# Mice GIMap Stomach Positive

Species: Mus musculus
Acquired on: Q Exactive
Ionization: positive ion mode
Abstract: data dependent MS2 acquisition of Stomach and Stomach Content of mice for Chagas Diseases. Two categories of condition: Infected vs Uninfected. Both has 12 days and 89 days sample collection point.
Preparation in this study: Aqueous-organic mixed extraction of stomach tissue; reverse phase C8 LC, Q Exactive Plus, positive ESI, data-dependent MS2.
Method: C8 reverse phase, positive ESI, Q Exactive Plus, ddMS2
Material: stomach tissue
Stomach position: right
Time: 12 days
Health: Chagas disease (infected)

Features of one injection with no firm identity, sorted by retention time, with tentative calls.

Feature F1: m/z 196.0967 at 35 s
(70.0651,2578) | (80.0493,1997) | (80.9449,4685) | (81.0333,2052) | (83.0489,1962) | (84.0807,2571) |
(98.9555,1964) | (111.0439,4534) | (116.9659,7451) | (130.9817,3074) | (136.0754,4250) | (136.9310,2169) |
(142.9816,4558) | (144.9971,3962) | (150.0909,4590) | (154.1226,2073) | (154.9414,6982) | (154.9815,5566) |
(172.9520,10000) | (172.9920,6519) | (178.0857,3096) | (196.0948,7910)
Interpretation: Losses from the precursor: H2O to 178.0857, CH2O2 to 150.0909, C2H4O2 to 136.0754. Low-mass fragments fit 150.0909 C9H12NO+, 136.0754 C8H10NO+, 111.0439 C6H7O2+, 84.0807 C5H10N+, 83.0489 C5H7O+, 81.0333 C5H5O+, 80.0493 C5H6N+, 70.0651 C4H8N+.

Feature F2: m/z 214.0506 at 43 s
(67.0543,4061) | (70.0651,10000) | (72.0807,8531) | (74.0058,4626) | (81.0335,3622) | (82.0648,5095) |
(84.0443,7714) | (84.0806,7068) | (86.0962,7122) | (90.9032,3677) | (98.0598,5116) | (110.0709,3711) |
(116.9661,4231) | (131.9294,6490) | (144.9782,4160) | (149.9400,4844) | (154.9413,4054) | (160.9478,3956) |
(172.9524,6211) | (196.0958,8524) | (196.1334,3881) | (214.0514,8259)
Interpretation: Likely N-acetyl-dl-methionine, CSCCC(NC(C)=O)C(=O)O (C7H13NO3S, [M+Na]+). This ion alone may not settle the call.
Fragment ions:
  214.0514 = C7H13NNaO3S+ precursor
  98.0598 = C5H8NO+
  86.0962 = C5H12N+
  84.0806 = C5H10N+
  84.0443 = C4H6NO+
  82.0648 = C5H8N+
  81.0335 = C5H5O+
  74.0058 = C2H4NS+
  72.0807 = C4H10N+
  70.0651 = C4H8N+
  67.0543 = C5H7+

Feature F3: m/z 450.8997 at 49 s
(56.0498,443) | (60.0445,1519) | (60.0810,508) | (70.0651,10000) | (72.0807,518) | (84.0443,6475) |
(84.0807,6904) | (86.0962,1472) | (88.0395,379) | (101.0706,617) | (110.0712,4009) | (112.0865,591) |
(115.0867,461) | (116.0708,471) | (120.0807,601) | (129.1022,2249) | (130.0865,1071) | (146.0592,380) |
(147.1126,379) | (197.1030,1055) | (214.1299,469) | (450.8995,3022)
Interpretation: Low-mass fragments fit 130.0865 C6H12NO2+, 129.1022 C6H13N2O+, 120.0807 C8H10N+, 112.0865 C5H10N3+, 110.0712 C5H8N3+, 101.0706 C4H9N2O+, 86.0962 C5H12N+, 84.0807 C5H10N+, 84.0443 C4H6NO+, 72.0807 C4H10N+, 70.0651 C4H8N+, 60.0810 C3H10N+, 60.0445 C2H6NO+.
